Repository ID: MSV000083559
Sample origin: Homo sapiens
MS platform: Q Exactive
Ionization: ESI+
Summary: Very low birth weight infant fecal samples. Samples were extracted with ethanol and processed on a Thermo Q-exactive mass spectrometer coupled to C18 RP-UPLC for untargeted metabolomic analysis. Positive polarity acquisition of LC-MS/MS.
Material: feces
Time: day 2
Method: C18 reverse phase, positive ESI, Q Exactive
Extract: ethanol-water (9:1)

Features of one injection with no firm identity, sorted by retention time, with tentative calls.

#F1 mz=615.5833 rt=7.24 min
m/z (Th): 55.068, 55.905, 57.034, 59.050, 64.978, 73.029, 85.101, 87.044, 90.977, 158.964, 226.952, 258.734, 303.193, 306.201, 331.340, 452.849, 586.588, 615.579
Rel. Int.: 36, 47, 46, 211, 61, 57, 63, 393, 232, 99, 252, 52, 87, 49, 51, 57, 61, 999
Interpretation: Likely inorganic or metal-containing ion.

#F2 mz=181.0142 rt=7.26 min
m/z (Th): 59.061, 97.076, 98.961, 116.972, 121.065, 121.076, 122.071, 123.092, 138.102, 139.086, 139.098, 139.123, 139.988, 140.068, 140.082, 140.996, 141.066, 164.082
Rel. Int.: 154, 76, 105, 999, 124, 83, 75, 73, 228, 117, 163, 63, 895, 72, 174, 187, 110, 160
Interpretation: Probably not a sample metabolite as such: nickel adduct ion, NiC6H9N3+.

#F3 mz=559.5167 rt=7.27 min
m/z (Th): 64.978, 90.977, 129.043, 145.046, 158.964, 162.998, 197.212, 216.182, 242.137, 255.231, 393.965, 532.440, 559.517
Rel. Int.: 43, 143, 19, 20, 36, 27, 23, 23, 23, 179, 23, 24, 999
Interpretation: The ion is C34H68N2NaO2+. This ion alone may not settle the call.

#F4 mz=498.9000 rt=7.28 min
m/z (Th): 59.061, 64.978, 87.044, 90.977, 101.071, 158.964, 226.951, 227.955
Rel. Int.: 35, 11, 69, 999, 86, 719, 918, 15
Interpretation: Probably not a sample metabolite as such: salt cluster ion, C7H3O10F6Na6+.

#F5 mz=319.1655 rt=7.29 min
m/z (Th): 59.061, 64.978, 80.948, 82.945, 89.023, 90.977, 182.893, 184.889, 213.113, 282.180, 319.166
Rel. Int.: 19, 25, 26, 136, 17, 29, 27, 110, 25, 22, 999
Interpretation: Small ions: 89.023 C3H5O3+, 59.061 C2H7N2+.

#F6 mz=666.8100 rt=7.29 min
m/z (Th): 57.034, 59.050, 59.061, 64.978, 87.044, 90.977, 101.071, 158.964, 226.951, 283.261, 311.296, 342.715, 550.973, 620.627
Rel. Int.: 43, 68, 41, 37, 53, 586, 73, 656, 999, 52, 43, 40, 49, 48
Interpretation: Likely inorganic or metal-containing ion.

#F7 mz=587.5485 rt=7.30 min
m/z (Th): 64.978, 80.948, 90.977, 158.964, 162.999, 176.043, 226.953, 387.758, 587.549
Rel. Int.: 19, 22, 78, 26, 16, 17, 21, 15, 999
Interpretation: Likely inorganic or metal-containing ion.

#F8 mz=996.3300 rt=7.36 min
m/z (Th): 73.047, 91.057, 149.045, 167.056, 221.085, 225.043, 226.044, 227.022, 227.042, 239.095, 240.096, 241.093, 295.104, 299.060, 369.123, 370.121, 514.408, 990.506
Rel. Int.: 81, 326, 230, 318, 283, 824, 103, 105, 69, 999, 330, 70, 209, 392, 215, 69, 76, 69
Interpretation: Likely siloxane background ion.
